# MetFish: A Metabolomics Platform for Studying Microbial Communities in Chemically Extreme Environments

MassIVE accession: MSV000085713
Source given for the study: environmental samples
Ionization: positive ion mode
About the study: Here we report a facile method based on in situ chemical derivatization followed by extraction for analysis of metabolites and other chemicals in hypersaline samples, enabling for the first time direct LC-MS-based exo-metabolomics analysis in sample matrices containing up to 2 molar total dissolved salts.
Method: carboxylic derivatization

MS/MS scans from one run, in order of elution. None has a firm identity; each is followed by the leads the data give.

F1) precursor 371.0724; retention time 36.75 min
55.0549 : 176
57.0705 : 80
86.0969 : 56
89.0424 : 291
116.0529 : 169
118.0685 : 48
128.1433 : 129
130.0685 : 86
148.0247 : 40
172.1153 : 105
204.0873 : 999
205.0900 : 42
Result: Low-mass fragments fit 128.1433 C8H18N+, 86.0969 C5H12N+, 57.0705 C4H9+. Ranked ion formulas (unconfirmed): C15H19N2O5S2+, score 0.22. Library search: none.

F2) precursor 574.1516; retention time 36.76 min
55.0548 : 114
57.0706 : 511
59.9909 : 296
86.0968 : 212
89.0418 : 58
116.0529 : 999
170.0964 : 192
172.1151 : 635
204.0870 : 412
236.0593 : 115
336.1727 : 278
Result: Low-mass fragments fit 170.0964 C12H12N+, 86.0968 C5H12N+, 55.0548 C4H7+. Often a marker: 86.0968 (leucine or isoleucine immonium); isomers are possible. No confident formula. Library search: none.

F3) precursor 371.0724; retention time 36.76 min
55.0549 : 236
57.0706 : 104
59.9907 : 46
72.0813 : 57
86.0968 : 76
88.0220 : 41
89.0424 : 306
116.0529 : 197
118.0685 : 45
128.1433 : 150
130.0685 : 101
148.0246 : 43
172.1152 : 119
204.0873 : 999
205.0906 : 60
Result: Low-mass fragments fit 128.1433 C8H18N+, 86.0968 C5H12N+, 72.0813 C4H10N+. Ranked ion formulas (unconfirmed): C15H19N2O5S2+, score 0.21. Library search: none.

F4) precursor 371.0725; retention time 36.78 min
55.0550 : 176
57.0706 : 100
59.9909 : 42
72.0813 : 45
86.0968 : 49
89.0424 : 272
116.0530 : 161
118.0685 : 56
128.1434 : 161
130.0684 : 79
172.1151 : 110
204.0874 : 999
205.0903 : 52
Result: Low-mass fragments fit 128.1434 C8H18N+. Ranked ion formulas (unconfirmed): C15H19N2O5S2+, score 0.15. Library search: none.

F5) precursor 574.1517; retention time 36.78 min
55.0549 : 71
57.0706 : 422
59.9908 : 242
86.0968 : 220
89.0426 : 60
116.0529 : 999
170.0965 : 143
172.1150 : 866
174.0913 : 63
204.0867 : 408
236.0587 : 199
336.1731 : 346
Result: Low-mass fragments fit 174.0913 C11H12NO+, 170.0965 C12H12N+, 86.0968 C5H12N+. Often a marker: 86.0968 (leucine or isoleucine immonium); isomers are possible. No confident formula. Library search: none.

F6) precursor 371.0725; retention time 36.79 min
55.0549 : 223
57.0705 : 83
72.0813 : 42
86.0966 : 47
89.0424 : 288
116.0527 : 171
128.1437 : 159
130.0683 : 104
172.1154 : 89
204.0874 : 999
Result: Low-mass fragments fit 128.1437 C8H18N+, 57.0705 C4H9+, 55.0549 C4H7+. Ranked ion formulas (unconfirmed): C15H19N2O5S2+, score 0.21. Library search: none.

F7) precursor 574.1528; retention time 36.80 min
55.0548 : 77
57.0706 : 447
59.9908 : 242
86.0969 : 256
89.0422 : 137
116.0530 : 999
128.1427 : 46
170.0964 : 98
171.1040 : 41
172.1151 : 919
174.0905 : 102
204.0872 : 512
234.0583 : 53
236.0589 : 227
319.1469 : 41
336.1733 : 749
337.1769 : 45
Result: Low-mass fragments fit 170.0964 C12H12N+, 86.0969 C5H12N+, 55.0548 C4H7+. Often a marker: 86.0969 (leucine or isoleucine immonium); isomers are possible. No confident formula. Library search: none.

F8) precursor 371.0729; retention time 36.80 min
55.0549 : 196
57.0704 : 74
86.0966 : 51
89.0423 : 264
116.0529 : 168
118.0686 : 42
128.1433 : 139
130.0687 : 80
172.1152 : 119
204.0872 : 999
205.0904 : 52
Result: Low-mass fragments fit 128.1433 C8H18N+, 86.0966 C5H12N+, 57.0704 C4H9+. No confident formula. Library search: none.

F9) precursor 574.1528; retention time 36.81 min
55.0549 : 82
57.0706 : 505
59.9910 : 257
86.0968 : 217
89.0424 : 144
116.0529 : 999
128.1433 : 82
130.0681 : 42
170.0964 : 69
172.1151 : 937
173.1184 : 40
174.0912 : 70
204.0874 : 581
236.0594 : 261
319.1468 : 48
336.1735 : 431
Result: Low-mass fragments fit 170.0964 C12H12N+, 128.1433 C8H18N+, 86.0968 C5H12N+. Often a marker: 86.0968 (leucine or isoleucine immonium); isomers are possible. No confident formula. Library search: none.

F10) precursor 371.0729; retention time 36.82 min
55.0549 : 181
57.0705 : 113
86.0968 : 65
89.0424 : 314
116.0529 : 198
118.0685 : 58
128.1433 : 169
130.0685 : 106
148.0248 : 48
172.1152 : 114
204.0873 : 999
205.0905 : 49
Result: Low-mass fragments fit 128.1433 C8H18N+, 86.0968 C5H12N+, 57.0705 C4H9+. No confident formula. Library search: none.

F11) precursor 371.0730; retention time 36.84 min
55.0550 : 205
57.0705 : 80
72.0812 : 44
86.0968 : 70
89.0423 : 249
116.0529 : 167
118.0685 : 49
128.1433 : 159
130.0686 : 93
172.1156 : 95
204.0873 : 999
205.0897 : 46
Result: Low-mass fragments fit 128.1433 C8H18N+, 86.0968 C5H12N+, 57.0705 C4H9+. Ranked ion formulas (unconfirmed): C15H19N2O5S2+, score 0.08. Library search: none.

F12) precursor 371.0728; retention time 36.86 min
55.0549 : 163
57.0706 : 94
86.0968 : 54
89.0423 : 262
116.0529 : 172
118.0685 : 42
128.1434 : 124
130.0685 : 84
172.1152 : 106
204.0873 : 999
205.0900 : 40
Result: Low-mass fragments fit 128.1434 C8H18N+, 86.0968 C5H12N+. No confident formula. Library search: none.

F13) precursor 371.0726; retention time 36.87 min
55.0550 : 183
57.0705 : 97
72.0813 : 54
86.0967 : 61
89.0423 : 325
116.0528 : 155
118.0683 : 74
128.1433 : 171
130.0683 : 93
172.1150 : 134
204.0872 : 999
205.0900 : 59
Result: Low-mass fragments fit 128.1433 C8H18N+, 86.0967 C5H12N+, 72.0813 C4H10N+, 57.0705 C4H9+. Ranked ion formulas (unconfirmed): C15H19N2O5S2+, score 0.13. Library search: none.

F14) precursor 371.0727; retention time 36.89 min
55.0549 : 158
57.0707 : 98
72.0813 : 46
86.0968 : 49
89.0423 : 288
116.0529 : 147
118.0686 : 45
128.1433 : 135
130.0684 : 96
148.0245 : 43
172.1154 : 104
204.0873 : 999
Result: Low-mass fragments fit 128.1433 C8H18N+. Ranked ion formulas (unconfirmed): C15H19N2O5S2+, score 0.09. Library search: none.

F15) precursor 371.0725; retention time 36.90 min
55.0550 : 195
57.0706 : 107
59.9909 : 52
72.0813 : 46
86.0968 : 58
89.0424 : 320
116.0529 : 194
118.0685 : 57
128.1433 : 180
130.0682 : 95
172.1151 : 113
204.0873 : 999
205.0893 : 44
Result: Low-mass fragments fit 128.1433 C8H18N+, 86.0968 C5H12N+. Ranked ion formulas (unconfirmed): C15H19N2O5S2+, score 0.13. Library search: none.

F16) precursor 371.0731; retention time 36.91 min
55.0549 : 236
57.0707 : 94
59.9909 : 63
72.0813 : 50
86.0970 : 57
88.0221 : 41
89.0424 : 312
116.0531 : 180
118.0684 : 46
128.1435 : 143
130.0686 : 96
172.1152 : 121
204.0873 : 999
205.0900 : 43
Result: Low-mass fragments fit 128.1435 C8H18N+, 86.0970 C5H12N+, 72.0813 C4H10N+. No confident formula. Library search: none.

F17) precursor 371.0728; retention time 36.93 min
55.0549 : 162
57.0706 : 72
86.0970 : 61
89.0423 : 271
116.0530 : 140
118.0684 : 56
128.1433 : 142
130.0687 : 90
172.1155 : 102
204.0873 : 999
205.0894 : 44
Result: Low-mass fragments fit 128.1433 C8H18N+, 86.0970 C5H12N+. No confident formula. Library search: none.

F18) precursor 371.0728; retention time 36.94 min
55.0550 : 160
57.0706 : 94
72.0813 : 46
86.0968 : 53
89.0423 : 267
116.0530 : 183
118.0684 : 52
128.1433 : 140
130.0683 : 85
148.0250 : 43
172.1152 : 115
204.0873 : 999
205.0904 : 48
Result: Low-mass fragments fit 128.1433 C8H18N+, 86.0968 C5H12N+. No confident formula. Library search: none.

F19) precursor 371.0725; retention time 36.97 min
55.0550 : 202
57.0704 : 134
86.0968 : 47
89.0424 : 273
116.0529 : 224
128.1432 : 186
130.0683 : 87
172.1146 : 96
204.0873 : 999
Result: Low-mass fragments fit 128.1432 C8H18N+, 57.0704 C4H9+. Ranked ion formulas (unconfirmed): C15H19N2O5S2+, score 0.15. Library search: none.
